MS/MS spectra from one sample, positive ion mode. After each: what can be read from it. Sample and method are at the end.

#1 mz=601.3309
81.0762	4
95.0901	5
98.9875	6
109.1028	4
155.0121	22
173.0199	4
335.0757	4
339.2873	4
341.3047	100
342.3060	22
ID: Probably LPI 18:0, C27H53O12P, as [M+H]+. This scan alone may not settle the call. Confidence 0.71. Retention 439 s.
Peak formulas, by exact mass: 341.3047 C21H41O3+

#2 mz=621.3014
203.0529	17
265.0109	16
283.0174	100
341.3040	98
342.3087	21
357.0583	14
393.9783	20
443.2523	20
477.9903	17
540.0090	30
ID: Tentative composition C29H50O12P+. The call may need more than this one scan. Retention 440 s.

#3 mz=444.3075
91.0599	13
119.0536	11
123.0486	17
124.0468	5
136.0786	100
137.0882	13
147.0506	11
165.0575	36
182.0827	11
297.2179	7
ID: Likely formula C27H41NO4 ([M+H]+, ion C27H42NO4+). Much of the strong signal is not assigned to this ion. Retention 453 s.

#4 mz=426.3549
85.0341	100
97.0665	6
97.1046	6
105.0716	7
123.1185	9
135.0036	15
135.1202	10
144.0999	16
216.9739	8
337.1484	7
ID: Tentative composition C25H48NO4+. Much of the strong signal is not assigned to this ion. Retention 456 s.

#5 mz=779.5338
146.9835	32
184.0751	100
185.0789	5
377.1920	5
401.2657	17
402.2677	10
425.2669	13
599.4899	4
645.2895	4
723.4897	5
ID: Composition C44H77NO8P+; not identified further. What was isolated is the M+1 isotope of that ion. Retention 469 s.

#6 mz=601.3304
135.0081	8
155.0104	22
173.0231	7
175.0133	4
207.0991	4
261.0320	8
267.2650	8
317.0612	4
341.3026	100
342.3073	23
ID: Composition C27H54O12P+; not identified further. This scan alone may not settle the call. Retention 471 s.

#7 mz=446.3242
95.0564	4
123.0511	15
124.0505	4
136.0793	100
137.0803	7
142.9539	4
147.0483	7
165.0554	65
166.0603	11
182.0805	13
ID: Composition C27H44NO4+; not identified further. This scan alone may not settle the call. Much of the strong signal is not assigned to this ion. Retention 478 s.

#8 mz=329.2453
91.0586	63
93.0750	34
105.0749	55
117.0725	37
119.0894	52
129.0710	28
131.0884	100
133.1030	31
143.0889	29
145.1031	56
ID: Composition C22H33O2+; not identified further. This scan alone may not settle the call. Much of the strong signal is not assigned to this ion. Retention 490 s.

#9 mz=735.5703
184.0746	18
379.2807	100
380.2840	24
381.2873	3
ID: Tentative composition C42H80NaO8+. This scan alone may not settle the call. Retention 502 s.

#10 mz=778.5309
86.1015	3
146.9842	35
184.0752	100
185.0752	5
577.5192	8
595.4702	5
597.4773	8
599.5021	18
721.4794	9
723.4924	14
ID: Composition C44H77NO8P+; not identified further. Retention 526 s.

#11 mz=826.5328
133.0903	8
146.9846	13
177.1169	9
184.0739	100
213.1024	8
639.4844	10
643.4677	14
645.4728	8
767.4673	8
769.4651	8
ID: Likely formula C48H76NO8P ([M+H]+, ion C48H77NO8P+). Likely class: Glycerophospholipids. Confidence 0.71. Retention 526 s.
Peak formulas, by exact mass: 146.9846 C4H4O4P+; 184.0739 C5H15NO4P+; 767.4673 C45H68O8P+

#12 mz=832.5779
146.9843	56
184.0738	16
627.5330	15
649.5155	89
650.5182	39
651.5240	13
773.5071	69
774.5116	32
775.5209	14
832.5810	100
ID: Tentative composition C46H84NNaO8P+. Likely class: Glycerophospholipids. Confidence 0.61. Retention 531 s.
Peak formulas, by exact mass: 146.9843 C4H4O4P+; 627.5330 C39H72NaO4+; 832.5810 C46H84NNaO8P+ (precursor)

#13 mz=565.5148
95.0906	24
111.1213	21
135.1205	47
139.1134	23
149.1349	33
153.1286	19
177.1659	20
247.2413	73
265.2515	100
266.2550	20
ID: Tentative composition C36H69O4+. This scan alone may not settle the call. Much of the strong signal is not assigned to this ion. Retention 532 s.

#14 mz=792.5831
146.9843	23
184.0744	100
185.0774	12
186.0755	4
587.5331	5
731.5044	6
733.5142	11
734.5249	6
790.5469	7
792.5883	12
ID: Tentative composition C46H83NO7P+. The call may need more than this one scan. Confidence 0.51. Retention 533 s.
Peak formulas, by exact mass: 146.9843 C4H4O4P+; 184.0744 C5H15NO4P+; 792.5883 C46H83NO7P+ (precursor)

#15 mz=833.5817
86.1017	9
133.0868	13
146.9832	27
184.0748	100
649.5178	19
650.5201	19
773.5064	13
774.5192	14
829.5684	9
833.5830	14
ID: Tentative composition C48H83NO8P+. What was isolated is the M+1 isotope of that ion. Retention 536 s.

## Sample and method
Species: Mus musculus
Instrument: maXis 4G
Study design: Mice were gavaged with vehicle or bile acids (glycocholic, taurocholic, a mix of novel phenylalanocholic, leucocholic and tyrosocholic acids, and PLT). Feces, blood and gut and liver tissues were sampled to follow bile acid metabolism and distribution.
Preparation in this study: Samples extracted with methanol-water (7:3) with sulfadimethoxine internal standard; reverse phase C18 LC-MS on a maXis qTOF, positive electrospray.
Extract: methanol-water (7:3)
Material: liver
Treatment: taurocholic acid gavage
Dataset: Bile acids gavage experiment
